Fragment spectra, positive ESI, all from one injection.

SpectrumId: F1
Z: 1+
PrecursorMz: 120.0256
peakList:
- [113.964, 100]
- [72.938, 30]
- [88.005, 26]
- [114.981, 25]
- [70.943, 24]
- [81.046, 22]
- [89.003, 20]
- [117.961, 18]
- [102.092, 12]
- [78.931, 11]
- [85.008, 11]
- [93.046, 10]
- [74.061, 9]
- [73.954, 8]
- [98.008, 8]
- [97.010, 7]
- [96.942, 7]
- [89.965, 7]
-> Likely inorganic or metal-containing ion. This scan alone may not settle the call. Retention 466 s.

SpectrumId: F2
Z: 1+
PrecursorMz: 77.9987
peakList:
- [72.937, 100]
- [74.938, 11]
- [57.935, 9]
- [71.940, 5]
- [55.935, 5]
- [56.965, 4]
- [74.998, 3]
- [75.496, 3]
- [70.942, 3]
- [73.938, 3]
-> Likely inorganic or metal-containing ion. Retention 467 s.

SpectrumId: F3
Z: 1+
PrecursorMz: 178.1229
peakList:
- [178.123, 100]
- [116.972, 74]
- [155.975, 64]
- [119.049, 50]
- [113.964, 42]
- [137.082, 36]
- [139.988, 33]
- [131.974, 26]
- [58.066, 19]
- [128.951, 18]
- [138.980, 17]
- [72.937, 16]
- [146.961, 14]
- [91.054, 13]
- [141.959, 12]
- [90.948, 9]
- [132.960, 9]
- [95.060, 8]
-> Tentative composition C11H16NO+. Some main peaks are unassigned, so the spectrum may be mixed. Retention 466 s.

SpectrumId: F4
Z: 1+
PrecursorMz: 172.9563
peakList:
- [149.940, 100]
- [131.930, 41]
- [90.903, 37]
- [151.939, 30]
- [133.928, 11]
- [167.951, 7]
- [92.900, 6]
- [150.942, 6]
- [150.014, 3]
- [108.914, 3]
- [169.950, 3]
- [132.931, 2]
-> Likely inorganic or metal-containing ion. Retention 468 s.

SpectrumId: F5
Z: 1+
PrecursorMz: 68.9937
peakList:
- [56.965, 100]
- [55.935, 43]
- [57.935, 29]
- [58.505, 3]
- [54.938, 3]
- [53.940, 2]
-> Likely inorganic or metal-containing ion. Retention 468 s.

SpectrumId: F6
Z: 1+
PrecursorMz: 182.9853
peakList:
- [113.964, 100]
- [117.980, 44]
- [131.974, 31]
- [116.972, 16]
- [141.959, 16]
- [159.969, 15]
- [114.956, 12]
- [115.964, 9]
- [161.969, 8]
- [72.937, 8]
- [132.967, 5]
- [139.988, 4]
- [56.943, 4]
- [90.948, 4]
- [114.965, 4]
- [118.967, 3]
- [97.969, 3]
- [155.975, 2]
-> Likely inorganic or metal-containing ion. Retention 466 s.

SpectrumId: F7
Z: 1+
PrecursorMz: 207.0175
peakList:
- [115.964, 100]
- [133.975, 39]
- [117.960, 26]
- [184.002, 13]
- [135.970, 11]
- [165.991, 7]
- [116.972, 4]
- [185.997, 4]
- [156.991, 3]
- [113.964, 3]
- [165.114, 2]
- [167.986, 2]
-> Likely inorganic or metal-containing ion. Retention 467 s.

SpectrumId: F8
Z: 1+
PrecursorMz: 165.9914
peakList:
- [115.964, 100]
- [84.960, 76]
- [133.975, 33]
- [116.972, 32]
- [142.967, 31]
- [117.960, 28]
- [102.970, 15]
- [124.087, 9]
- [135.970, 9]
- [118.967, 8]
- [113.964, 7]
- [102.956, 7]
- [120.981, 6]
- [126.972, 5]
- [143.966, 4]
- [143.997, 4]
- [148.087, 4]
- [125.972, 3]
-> Likely inorganic or metal-containing ion. Retention 467 s.

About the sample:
Acquired on: Q-Exactive
Run type: blank
Dataset: Mouse Fecal Metabolites
Accession: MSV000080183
